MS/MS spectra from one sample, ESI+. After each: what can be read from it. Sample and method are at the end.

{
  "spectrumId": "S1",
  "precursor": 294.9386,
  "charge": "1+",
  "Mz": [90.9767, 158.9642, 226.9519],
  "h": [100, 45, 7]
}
Reads as inorganic or metal-containing ion. It comes off at 11.6 min.

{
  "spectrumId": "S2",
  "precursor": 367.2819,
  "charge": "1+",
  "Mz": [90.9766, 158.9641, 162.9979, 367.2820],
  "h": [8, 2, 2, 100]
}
Composition C20H40NaO4+; not identified further. Another ion of the same compound would help confirm this. It comes off at 11.6 min.

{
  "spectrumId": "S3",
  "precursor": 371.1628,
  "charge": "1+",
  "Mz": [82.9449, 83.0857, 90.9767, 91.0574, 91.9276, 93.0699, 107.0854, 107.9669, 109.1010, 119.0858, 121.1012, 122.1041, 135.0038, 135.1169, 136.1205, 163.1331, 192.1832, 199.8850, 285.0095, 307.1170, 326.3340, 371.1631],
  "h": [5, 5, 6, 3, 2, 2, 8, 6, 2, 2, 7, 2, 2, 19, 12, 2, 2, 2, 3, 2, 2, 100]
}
Reads as siloxane background ion. This scan alone may not settle the call. It comes off at 11.6 min.

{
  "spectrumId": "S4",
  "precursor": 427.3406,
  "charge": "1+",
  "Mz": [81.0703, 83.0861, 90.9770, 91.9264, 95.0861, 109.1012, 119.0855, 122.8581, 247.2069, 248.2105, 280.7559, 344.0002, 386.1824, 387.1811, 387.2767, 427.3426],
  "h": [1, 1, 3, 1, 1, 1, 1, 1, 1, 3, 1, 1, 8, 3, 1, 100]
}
Small ions: 119.0855 C9H11+, 109.1012 C8H13+, 95.0861 C7H11+, 83.0861 C6H11+, 81.0703 C6H9+. It comes off at 11.6 min.

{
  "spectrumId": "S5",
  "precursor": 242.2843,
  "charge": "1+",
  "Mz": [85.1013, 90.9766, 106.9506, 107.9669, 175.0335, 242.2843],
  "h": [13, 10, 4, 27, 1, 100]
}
Composition C16H36N+; not identified further. It comes off at 11.7 min.

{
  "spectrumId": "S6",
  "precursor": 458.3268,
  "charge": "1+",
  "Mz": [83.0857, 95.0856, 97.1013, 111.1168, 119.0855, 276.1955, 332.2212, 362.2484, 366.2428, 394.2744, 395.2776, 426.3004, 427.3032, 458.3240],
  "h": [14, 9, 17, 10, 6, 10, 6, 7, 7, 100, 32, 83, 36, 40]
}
Likely formula C28H43NO4 ([M+H]+, ion C28H44NO4+). It comes off at 11.6 min.
Peak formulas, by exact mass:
83.0857 = C6H11+
95.0856 = C7H11+
97.1013 = C7H13+
111.1168 = C8H15+
119.0855 = C9H11+
276.1955 = C17H26NO2+ (C11H18O2 lost)
332.2212 = C20H30NO3+ (C8H14O lost)
362.2484 = C25H32NO+ (C3H12O3 lost)
394.2744 = C26H36NO2+ (C2H8O2 lost)
426.3004 = C27H40NO3+ (CH4O lost)
458.3240 = C28H44NO4+ (precursor)

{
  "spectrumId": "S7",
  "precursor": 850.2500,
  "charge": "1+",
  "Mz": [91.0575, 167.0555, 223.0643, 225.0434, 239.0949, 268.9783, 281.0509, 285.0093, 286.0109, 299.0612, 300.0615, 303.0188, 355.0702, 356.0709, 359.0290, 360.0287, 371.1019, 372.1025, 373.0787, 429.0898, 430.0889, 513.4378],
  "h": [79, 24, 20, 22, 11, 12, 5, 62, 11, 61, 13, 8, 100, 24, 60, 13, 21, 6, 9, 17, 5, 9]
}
Reads as siloxane background ion. It comes off at 11.6 min.

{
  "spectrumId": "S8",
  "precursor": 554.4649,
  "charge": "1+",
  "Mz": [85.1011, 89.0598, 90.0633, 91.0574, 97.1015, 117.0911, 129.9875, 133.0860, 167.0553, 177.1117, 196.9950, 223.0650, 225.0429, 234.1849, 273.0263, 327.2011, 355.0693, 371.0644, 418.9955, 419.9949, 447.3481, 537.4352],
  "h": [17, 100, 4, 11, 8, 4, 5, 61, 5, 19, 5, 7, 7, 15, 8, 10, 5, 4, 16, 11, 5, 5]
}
[M+NH4]+ of C29H60O8; a weak lead is CCCCCCCCCCCCCCCOCCOCCOCCOCCOCCOCCOCCO or something close to it. Class: Organooxygen compounds. It comes off at 11.6 min.
Peak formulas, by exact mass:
85.1011 = C6H13+
97.1015 = C7H13+
117.0911 = C6H13O2+
167.0553 = C5H11O6+
234.1849 = C15H24NO+
327.2011 = C14H31O8+
537.4352 = C29H61O8+ (NH3 lost)
Possible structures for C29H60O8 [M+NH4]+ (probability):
0.42 CCCCCCCCCCCCCCCOCCOCCOCCOCCOCCOCCOCCO
0.58 none of these

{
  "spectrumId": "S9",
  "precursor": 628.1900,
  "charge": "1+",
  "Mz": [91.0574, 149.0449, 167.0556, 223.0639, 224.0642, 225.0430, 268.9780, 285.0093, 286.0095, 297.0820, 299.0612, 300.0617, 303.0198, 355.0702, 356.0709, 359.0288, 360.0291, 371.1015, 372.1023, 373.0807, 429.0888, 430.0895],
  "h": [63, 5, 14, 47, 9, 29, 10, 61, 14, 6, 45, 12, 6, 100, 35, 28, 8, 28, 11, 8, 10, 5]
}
Reads as siloxane background ion. It comes off at 11.5 min.

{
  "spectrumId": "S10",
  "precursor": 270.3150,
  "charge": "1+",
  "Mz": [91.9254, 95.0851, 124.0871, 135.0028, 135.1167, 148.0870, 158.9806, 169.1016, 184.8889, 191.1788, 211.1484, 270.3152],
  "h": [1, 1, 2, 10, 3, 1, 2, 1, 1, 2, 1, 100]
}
Ion formula probably C18H40N+. It comes off at 11.5 min.

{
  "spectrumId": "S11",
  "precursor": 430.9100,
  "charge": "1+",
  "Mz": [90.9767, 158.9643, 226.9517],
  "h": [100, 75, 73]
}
Reads as inorganic or metal-containing ion. It comes off at 11.7 min.

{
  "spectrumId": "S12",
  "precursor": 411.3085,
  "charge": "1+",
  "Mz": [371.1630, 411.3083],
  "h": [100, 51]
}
Ion formula probably C22H44NaO5+. Another ion of the same compound would help confirm this. Much of the strong signal is not assigned to this ion. It comes off at 11.6 min.

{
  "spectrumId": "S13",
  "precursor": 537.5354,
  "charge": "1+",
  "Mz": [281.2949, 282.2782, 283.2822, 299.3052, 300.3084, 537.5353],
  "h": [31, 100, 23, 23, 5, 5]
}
[M+H]+ of C34H68N2O2; a weak lead is N-[2-(hexadecanoylamino)ethyl]hexadecanamide, CCCCCCCCCCCCCCCC(=O)NCCNC(=O)CCCCCCCCCCCCCCC or something close to it. Class: Fatty Acyls. It comes off at 11.7 min.
Peak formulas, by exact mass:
281.2949 = C18H37N2+
282.2782 = C18H36NO+
299.3052 = C18H39N2O+
537.5353 = C34H69N2O2+ (precursor)
Possible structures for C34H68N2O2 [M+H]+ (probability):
0.68 N-[2-(hexadecanoylamino)ethyl]hexadecanamide, CCCCCCCCCCCCCCCC(=O)NCCNC(=O)CCCCCCCCCCCCCCC
0.32 none of these

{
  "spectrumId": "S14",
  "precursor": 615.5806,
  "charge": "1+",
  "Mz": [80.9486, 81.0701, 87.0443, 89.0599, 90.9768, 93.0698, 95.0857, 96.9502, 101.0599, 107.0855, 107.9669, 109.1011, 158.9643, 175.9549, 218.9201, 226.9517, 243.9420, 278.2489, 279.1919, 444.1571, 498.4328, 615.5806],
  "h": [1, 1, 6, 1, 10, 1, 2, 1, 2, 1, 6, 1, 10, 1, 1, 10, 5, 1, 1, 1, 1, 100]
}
Reads as inorganic or metal-containing ion. It comes off at 11.7 min.

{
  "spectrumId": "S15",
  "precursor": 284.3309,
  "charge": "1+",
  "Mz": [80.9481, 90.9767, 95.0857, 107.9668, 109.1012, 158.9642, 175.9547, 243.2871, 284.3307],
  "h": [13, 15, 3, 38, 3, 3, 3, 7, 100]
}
Reads as inorganic or metal-containing ion. It comes off at 11.5 min.

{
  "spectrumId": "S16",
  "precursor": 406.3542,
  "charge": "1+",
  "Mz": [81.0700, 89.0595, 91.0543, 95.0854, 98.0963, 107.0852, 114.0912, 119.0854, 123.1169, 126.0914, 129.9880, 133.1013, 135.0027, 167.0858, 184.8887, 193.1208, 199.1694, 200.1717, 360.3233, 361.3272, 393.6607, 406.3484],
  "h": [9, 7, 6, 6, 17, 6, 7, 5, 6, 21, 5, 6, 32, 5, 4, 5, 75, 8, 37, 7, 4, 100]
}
Small ions: 133.1013 C10H13+, 123.1169 C9H15+, 119.0854 C9H11+, 107.0852 C8H11+, 98.0963 C6H12N+, 95.0854 C7H11+, 91.0543 C7H7+, 89.0595 C4H9O2+, 81.0700 C6H9+. It comes off at 11.6 min.

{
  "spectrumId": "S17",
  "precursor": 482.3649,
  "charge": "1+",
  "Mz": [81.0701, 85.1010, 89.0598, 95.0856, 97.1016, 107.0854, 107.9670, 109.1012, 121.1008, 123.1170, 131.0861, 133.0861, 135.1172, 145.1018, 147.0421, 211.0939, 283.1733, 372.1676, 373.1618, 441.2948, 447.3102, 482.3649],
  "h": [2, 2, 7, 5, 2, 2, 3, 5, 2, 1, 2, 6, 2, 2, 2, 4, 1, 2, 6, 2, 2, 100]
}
Small ions: 145.1018 C11H13+, 135.1172 C10H15+, 131.0861 C10H11+, 123.1170 C9H15+, 121.1008 C9H13+, 109.1012 C8H13+, 107.0854 C8H11+, 97.1016 C7H13+, 95.0856 C7H11+, 89.0598 C4H9O2+, 85.1010 C6H13+, 81.0701 C6H9+. Possible markers: 89.0598 (polyethylene glycol unit). It comes off at 11.5 min.

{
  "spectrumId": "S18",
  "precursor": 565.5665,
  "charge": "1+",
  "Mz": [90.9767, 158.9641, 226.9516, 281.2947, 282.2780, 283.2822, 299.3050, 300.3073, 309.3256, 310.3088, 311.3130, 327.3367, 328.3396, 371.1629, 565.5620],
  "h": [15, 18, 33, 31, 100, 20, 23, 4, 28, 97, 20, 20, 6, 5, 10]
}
Ion formula probably C36H73N2O2+. Another ion of the same compound would help confirm this. It comes off at 11.6 min.

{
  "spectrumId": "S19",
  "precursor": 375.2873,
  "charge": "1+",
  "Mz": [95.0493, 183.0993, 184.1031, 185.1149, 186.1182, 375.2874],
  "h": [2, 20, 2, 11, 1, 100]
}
Ranked ion formulas (unconfirmed): C22H40NaO3+, score 0.09. It comes off at 11.6 min.

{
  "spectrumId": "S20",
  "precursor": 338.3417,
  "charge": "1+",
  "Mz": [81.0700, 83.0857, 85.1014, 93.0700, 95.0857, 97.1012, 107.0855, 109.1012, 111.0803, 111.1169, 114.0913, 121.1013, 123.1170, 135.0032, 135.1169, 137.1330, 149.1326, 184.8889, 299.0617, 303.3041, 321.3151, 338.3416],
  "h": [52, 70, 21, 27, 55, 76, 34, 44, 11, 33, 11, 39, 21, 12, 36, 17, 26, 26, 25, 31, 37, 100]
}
Likely formula C22H43NO ([M+H]+, ion C22H44NO+). Class: Fatty Acyls. It comes off at 11.5 min.
Peak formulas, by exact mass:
81.0700 = C6H9+
83.0857 = C6H11+
85.1014 = C6H13+
93.0700 = C7H9+
95.0857 = C7H11+
97.1012 = C7H13+
107.0855 = C8H11+
109.1012 = C8H13+
111.0803 = C7H11O+
111.1169 = C8H15+
114.0913 = C6H12NO+
121.1013 = C9H13+
123.1170 = C9H15+
135.1169 = C10H15+
137.1330 = C10H17+
149.1326 = C11H17+ (C11H27NO lost)
303.3041 = C22H39+ (H2O + NH3 lost)
321.3151 = C22H41O+ (NH3 lost)
338.3416 = C22H44NO+ (precursor)

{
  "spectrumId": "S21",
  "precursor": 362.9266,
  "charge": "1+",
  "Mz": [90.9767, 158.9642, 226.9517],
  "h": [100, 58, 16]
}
Likely salt cluster ion: C5H5O10Na6+. It comes off at 11.6 min.

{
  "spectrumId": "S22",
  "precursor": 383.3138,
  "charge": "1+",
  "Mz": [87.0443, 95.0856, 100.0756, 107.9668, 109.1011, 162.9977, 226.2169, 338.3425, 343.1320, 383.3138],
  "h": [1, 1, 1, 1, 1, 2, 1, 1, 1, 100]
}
Ion formula probably C21H44NaO4+. Another ion of the same compound would help confirm this. It comes off at 11.6 min.

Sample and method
Source given for the study: environmental samples
MS platform: Q Exactive
Preparation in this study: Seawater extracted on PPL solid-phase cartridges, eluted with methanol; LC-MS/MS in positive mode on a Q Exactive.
Material: seawater dissolved organic matter
Method: positive mode
Extract: PPL solid-phase extraction
Dataset: Marine DOM Hawaii K-Bay Survey
